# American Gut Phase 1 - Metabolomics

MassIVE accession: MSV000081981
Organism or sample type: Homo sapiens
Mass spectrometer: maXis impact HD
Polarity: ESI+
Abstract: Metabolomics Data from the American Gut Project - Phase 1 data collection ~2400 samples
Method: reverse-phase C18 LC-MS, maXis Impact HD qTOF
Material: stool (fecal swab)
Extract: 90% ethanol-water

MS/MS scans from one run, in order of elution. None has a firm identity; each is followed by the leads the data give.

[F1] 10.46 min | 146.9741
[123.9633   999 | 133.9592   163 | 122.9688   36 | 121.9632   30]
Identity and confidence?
Reads as inorganic or metal-containing ion.

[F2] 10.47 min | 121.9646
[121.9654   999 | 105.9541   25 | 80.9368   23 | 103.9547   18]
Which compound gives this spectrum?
Reads as inorganic or metal-containing ion.

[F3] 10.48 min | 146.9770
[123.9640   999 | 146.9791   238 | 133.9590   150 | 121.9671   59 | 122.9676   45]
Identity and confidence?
Reads as inorganic or metal-containing ion.

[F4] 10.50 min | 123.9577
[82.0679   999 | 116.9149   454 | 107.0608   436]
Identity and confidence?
Reads as inorganic or metal-containing ion. This scan alone may not settle the call.
